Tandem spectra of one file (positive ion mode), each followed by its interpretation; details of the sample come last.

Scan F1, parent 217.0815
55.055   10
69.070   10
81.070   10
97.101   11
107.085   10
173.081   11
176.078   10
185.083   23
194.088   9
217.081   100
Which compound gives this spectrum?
Ion formula probably C8H13N2O5+. This spectrum alone may not be enough to confirm it. It comes off at 2.8 min.

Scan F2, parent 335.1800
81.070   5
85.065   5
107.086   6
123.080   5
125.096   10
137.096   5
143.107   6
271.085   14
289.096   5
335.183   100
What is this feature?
By mass alone: 107.086 C8H11+, 81.070 C6H9+. It comes off at 2.7 min.

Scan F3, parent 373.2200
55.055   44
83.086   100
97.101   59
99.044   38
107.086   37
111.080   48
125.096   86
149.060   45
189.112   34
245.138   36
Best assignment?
Likely formula C19H32O7 ([M+H]+, ion C19H33O7+). (p = 0.70). It comes off at 2.8 min.
Peak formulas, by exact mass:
  55.055: C4H7+
  83.086: C6H11+
  97.101: C7H13+
  99.044: C5H7O2+
  107.086: C8H11+
  111.080: C7H11O+
  125.096: C8H13O+
  149.060: C9H9O2+
  189.112: C9H17O4+ loss of C10H16O3
  245.138: C12H21O5+ loss of C7H12O2

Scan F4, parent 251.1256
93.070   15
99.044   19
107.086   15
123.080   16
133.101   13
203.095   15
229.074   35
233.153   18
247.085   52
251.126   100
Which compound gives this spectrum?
Likely formula C12H20O4 ([M+Na]+, ion C12H20NaO4+). (p = 0.80). It comes off at 2.8 min.
Peak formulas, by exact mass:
  93.070: C7H9+ loss of C5H11NaO4
  99.044: C5H7O2+ loss of C7H13NaO2
  107.086: C8H11+ loss of C4H9NaO4
  123.080: C8H11O+ loss of C4H9NaO3
  133.101: C10H13+ loss of C2H7NaO4
  251.126: C12H20NaO4+ (precursor)

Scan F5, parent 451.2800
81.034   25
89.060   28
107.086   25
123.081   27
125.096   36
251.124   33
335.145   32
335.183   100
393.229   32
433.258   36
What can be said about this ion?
By mass alone: 107.086 C8H11+, 89.060 C4H9O2+. It comes off at 2.7 min.

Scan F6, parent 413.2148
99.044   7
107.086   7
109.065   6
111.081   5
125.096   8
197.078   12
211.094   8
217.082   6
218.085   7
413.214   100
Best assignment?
Likely formula C19H34O8 ([M+Na]+, ion C19H34NaO8+). A better scan would help confirm this. (p = 0.77). It comes off at 2.8 min.
Peak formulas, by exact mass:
  99.044: C5H7O2+
  107.086: C8H11+
  109.065: C7H9O+
  111.081: C7H11O+
  125.096: C8H13O+
  197.078: C8H14NaO4+
  211.094: C9H16NaO4+
  413.214: C19H34NaO8+ (precursor)

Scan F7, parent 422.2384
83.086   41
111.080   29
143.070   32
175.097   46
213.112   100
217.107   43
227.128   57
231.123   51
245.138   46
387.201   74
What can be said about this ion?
Ion formula probably C19H36NO9+. It comes off at 2.8 min.
Peak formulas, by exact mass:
  83.086: C6H11+
  111.080: C7H11O+
  143.070: C7H11O3+
  175.097: C8H15O4+
  213.112: C11H17O4+
  217.107: C10H17O5+
  227.128: C12H19O4+ loss of C7H17NO5
  231.123: C11H19O5+ loss of C8H17NO4
  245.138: C12H21O5+ loss of C7H15NO4
  387.201: C19H31O8+ loss of H2O + NH3

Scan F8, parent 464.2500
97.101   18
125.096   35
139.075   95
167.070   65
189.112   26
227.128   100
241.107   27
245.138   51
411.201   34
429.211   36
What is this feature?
Likely formula C21H34O10 ([M+NH4]+, ion C21H38NO10+). A better scan would help confirm this. (p = 0.85). It comes off at 2.7 min.
Peak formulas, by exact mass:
  97.101: C7H13+
  125.096: C8H13O+
  139.075: C8H11O2+
  167.070: C9H11O3+
  189.112: C9H17O4+
  227.128: C12H19O4+
  241.107: C12H17O5+
  245.138: C12H21O5+
  411.201: C21H31O8+ loss of 2 H2O + NH3
  429.211: C21H33O9+ loss of H2O + NH3

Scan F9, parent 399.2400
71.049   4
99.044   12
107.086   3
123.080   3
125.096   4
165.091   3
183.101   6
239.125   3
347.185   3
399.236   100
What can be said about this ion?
Ion formula probably C21H35O7+. A better scan would help confirm this. (p = 0.70). It comes off at 2.8 min.
Peak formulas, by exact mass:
  71.049: C4H7O+
  99.044: C5H7O2+
  107.086: C8H11+
  123.080: C8H11O+
  125.096: C8H13O+
  165.091: C10H13O2+
  183.101: C10H15O3+
  347.185: C20H27O5+ loss of CH8O2
  399.236: C21H35O7+ (precursor)

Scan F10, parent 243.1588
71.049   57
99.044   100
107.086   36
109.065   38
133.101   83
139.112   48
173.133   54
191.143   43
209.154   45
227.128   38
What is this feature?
Likely formula C13H22O4 ([M+H]+, ion C13H23O4+). (p = 0.89). It comes off at 2.7 min.
Peak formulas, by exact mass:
  71.049: C4H7O+ loss of C9H16O3
  99.044: C5H7O2+ loss of C8H16O2
  107.086: C8H11+ loss of C5H12O4
  109.065: C7H9O+ loss of C6H14O3
  133.101: C10H13+ loss of C3H10O4
  139.112: C9H15O+ loss of C4H8O3
  227.128: C12H19O4+ loss of CH4

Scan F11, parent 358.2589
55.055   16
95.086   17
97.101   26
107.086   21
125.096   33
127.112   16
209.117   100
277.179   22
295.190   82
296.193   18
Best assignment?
Likely formula C19H32O5 ([M+NH4]+, ion C19H36NO5+). A better scan would help confirm this. (p = 0.81). It comes off at 2.8 min.
Peak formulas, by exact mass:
  55.055: C4H7+
  95.086: C7H11+
  97.101: C7H13+
  107.086: C8H11+
  125.096: C8H13O+
  127.112: C8H15O+
  277.179: C17H25O3+ loss of C2H11NO2
  295.190: C17H27O4+ loss of C2H9NO

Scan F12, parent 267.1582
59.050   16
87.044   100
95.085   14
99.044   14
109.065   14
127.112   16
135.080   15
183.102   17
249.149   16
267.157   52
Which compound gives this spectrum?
Losses from the precursor: H2O to 249.149. Candidate ion formulas, none certain: C15H23O4+, score 0.88. Assuming C15H23O4+: fragments: 249.149 C15H21O3+, 183.102 C10H15O3+, 135.080 C9H11O+, 127.112 C8H15O+, 109.065 C7H9O+, 99.044 C5H7O2+, 95.085 C7H11+, 87.044 C4H7O2+, 59.050 C3H7O+. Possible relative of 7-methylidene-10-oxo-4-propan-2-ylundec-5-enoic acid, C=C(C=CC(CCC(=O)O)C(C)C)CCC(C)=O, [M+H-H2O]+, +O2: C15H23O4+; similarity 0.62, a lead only. It comes off at 2.7 min.

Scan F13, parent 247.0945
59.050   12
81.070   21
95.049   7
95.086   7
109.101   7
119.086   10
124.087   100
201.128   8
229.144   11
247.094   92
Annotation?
Likely formula C12H16O4 ([M+Na]+, ion C12H16NaO4+). It comes off at 2.8 min.

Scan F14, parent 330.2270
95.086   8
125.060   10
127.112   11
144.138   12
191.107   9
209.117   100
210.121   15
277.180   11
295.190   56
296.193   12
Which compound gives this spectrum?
Likely formula C17H28O5 ([M+NH4]+, ion C17H32NO5+). Much of the strong signal is not assigned to this ion. It comes off at 2.8 min.

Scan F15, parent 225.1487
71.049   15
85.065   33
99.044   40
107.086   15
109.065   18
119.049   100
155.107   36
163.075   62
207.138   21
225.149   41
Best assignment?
Likely formula C13H20O3 ([M+H]+, ion C13H21O3+). (p = 0.71). It comes off at 2.8 min.
Peak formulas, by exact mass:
  71.049: C4H7O+ loss of C9H14O2
  85.065: C5H9O+ loss of C8H12O2
  99.044: C5H7O2+ loss of C8H14O
  107.086: C8H11+ loss of C5H10O3
  109.065: C7H9O+ loss of C6H12O2
  119.049: C8H7O+ loss of C5H14O2
  155.107: C9H15O2+ loss of C4H6O
  163.075: C10H11O2+ loss of C3H10O
  207.138: C13H19O2+ loss of H2O
  225.149: C13H21O3+ (precursor)

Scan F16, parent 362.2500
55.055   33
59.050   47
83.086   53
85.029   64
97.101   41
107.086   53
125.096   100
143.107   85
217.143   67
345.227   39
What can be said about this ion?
By mass alone: 107.086 C8H11+, 97.101 C7H13+, 85.029 C4H5O2+, 83.086 C6H11+, 59.050 C3H7O+, 55.055 C4H7+. It comes off at 2.7 min.

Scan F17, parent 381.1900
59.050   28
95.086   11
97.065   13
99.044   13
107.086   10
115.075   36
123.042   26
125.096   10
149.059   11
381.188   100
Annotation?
Ion formula probably C18H30NaO7+. Another ion of the same compound would help confirm this. (p = 0.59). It comes off at 2.7 min.
Peak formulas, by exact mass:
  59.050: C3H7O+
  95.086: C7H11+
  97.065: C6H9O+
  99.044: C5H7O2+
  107.086: C8H11+
  115.075: C6H11O2+
  123.042: C5H8NaO2+
  125.096: C8H13O+
  149.059: C9H9O2+
  381.188: C18H30NaO7+ (precursor)

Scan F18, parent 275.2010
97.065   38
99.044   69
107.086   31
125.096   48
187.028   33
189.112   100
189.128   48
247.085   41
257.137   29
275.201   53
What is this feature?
Composition C18H27O2+; not identified further. (p = 1.00). It comes off at 2.8 min.
Possible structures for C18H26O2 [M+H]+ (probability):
  CC(=O)C=CC=C(C)C=CC12OC1(C)CCCC2(C)C: 0.09
  CC(=O)C=CC=C(C)C=CC1=C(C)C(O)CCC1(C)C: 0.03
  other: 0.88
Peak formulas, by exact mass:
  97.065: C6H9O+ loss of C12H18O
  99.044: C5H7O2+ loss of C13H20
  107.086: C8H11+ loss of C10H16O2
  125.096: C8H13O+ loss of C10H14O
  189.128: C13H17O+ loss of C5H10O
  275.201: C18H27O2+ (precursor)

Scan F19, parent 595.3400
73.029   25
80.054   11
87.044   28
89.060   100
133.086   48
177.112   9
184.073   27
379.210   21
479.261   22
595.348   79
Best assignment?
By mass alone: 89.060 C4H9O2+, 87.044 C4H7O2+, 73.029 C3H5O2+. It comes off at 2.8 min.

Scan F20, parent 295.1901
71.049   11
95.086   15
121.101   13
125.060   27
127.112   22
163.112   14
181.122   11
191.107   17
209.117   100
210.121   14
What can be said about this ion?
Likely formula C17H26O4 ([M+H]+, ion C17H27O4+). (p = 0.87). It comes off at 2.7 min.
Peak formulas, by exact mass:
  71.049: C4H7O+
  95.086: C7H11+
  121.101: C9H13+ loss of C8H14O4
  125.060: C7H9O2+ loss of C10H18O2
  127.112: C8H15O+ loss of C9H12O3
  163.112: C11H15O+ loss of C6H12O3
  181.122: C11H17O2+ loss of C6H10O2
  191.107: C12H15O2+ loss of C5H12O2
  209.117: C12H17O3+ loss of C5H10O

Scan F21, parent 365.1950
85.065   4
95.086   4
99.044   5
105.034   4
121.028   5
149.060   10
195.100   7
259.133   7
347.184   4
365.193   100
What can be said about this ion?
Losses from the precursor: H2O to 347.184. By mass alone: 95.086 C7H11+. Candidate ion formulas, none certain: C18H30NaO6+, score 0.24. It comes off at 2.8 min.

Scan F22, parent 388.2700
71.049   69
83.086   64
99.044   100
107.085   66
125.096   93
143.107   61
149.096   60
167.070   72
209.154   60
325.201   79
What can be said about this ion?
Ion formula probably C20H38NO6+. (p = 0.59). It comes off at 2.7 min.
Peak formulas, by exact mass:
  71.049: C4H7O+
  83.086: C6H11+
  99.044: C5H7O2+
  107.085: C8H11+
  125.096: C8H13O+
  143.107: C8H15O2+
  149.096: C10H13O+
  167.070: C9H11O3+
  209.154: C13H21O2+ loss of C7H17NO4
  325.201: C18H29O5+ loss of C2H9NO

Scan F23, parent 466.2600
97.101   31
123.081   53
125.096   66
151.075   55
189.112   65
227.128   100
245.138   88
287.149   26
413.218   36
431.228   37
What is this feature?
By mass alone: 97.101 C7H13+. It comes off at 2.7 min.

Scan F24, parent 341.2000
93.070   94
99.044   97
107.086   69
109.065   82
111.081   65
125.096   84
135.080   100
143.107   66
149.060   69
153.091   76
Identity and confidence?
By mass alone: 111.081 C7H11O+, 107.086 C8H11+, 93.070 C7H9+. It comes off at 2.7 min.

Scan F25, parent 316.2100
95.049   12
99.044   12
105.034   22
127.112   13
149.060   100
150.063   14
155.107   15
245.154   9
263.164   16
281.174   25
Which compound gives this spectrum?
Likely formula C16H26O5 ([M+NH4]+, ion C16H30NO5+). (p = 0.77). It comes off at 2.8 min.
Peak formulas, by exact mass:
  95.049: C6H7O+
  99.044: C5H7O2+
  105.034: C7H5O+
  127.112: C8H15O+ loss of C8H15NO4
  149.060: C9H9O2+ loss of C7H21NO3
  155.107: C9H15O2+ loss of C7H15NO3
  245.154: C16H21O2+ loss of H9NO3
  263.164: C16H23O3+ loss of 2 H2O + NH3
  281.174: C16H25O4+ loss of H2O + NH3

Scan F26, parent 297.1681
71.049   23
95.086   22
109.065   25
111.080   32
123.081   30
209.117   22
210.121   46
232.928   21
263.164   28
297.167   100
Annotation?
By mass alone: 95.086 C7H11+, 71.049 C4H7O+. It comes off at 2.7 min.

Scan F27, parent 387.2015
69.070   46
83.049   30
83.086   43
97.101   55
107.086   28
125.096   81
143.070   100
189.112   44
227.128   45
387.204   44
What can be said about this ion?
Likely formula C19H30O8 ([M+H]+, ion C19H31O8+). A better scan would help confirm this. (p = 0.70). It comes off at 2.8 min.
Peak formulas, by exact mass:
  69.070: C5H9+
  83.049: C5H7O+
  83.086: C6H11+
  97.101: C7H13+
  107.086: C8H11+
  125.096: C8H13O+
  143.070: C7H11O3+
  189.112: C9H17O4+ loss of C10H14O4
  227.128: C12H19O4+ loss of C7H12O4
  387.204: C19H31O8+ (precursor)

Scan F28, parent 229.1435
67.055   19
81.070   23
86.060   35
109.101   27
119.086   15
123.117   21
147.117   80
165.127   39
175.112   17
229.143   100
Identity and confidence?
A weak lead: FA 12:2;O2, C12H20O4, [M+H]+. (p = 0.68). It comes off at 2.8 min.
Peak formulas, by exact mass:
  67.055: C5H7+ loss of C7H14O4
  81.070: C6H9+ loss of C6H12O4
  109.101: C8H13+ loss of C4H8O4
  119.086: C9H11+ loss of C3H10O4
  123.117: C9H15+ loss of C3H6O4
  147.117: C11H15+ loss of CH6O4
  165.127: C11H17O+ loss of CH2O2 + H2O
  175.112: C12H15O+ loss of 3 H2O
  229.143: C12H21O4+ (precursor)

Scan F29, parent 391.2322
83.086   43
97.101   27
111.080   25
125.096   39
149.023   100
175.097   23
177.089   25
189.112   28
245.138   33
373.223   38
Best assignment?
Ion formula probably C19H35O8+. It comes off at 2.8 min.
Peak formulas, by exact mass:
  83.086: C6H11+
  97.101: C7H13+
  111.080: C7H11O+
  125.096: C8H13O+
  149.023: C8H5O3+
  175.097: C8H15O4+
  189.112: C9H17O4+
  245.138: C12H21O5+ loss of C7H14O3
  373.223: C19H33O7+ loss of H2O

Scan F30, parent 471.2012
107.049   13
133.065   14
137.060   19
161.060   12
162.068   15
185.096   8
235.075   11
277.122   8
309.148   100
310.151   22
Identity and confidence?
Ion formula probably C26H31O8+. (p = 0.75). It comes off at 2.8 min.
Peak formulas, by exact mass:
  107.049: C7H7O+
  133.065: C9H9O+
  137.060: C8H9O2+
  161.060: C10H9O2+
  162.068: C10H10O2+•
  185.096: C13H13O+
  235.075: C16H11O2+
  277.122: C19H17O2+ loss of C7H14O6
  309.148: C20H21O3+ loss of C6H10O5

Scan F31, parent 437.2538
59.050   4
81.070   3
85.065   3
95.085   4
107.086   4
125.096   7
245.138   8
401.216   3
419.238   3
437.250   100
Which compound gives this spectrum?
Ion formula probably C24H38NO4S+. What was isolated is the M+1 isotope of that ion. (p = 0.70). It comes off at 2.7 min.

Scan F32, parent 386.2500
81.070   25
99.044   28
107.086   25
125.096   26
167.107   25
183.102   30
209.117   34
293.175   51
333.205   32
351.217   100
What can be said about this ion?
By mass alone: 107.086 C8H11+, 81.070 C6H9+. It comes off at 2.8 min.

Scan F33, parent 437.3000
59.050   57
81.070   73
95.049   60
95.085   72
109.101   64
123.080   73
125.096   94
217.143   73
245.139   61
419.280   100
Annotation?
By mass alone: 109.101 C8H13+, 95.085 C7H11+, 81.070 C6H9+, 59.050 C3H7O+. It comes off at 2.8 min.

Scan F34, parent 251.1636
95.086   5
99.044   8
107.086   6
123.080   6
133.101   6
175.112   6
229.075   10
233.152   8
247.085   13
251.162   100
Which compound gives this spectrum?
Losses from the precursor: H2O to 233.152. By mass alone: 133.101 C10H13+, 107.086 C8H11+, 95.086 C7H11+. It comes off at 2.8 min.

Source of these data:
Species: Homo sapiens
Instrument: Q Exactive
Sample metadata: extract: ethanol-water (9:1); material: oral cavity swab; time: day 2; method: C18 reverse phase, positive ESI, Q Exactive
